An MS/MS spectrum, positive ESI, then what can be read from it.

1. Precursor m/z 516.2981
- 95.0892 (16)
- 109.1071 (14)
- 126.0266 (100)
- 143.0903 (23) [C8H15S+]
- 145.0999 (9)
- 147.1190 (26)
- 159.1209 (24) [C9H19S+]
- 161.1342 (11)
- 163.1115 (13) [C11H15O+]
- 173.1351 (10) [C10H21S+]
- 175.1153 (11) [C9H19OS+]
- 175.1501 (9)
- 177.1321 (16) [C9H21OS+]
- 185.1349 (17) [C11H21S+]
- 189.1263 (11) [C13H17O+]
- 199.1507 (30) [C12H23S+]
- 201.1229 (11)
- 209.1316 (12) [C16H17+]
- 213.1586 (9)
- 214.1702 (11)
- 227.1438 (17) [C16H19O+]
- 237.1621 (11)
- 241.1584 (13) [C17H21O+]
- 241.1989 (11) [C15H29S+]
- 263.1803 (9) [C20H23+]
- 300.1249 (22)
- 314.1355 (10) [C15H22O7+•]
- 319.2407 (27) [C24H31+]
- 325.2408 (10)
- 337.2509 (80) [C24H33O+]
- 338.2571 (13)
- 355.2265 (14) [C23H31O3+]
- 355.2687 (23) [C21H39O2S+]
- 462.2755 (24)
- 463.2768 (13)
- 480.2833 (16)
Identity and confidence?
Ion formula C26H46NO7S+; adduct and structure open. Class: Steroids and steroid derivatives. Elutes at 4.3 min.

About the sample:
Species: Mus musculus
Acquired on: maXis 4G
Preparation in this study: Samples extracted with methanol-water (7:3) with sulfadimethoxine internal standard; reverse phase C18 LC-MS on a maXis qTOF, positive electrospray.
Treatment: PLT bile acid gavage
Material: ileum
Extract: methanol-water (7:3)
Project: Bile acids gavage experiment
Keywords: bile acids, mice
MassIVE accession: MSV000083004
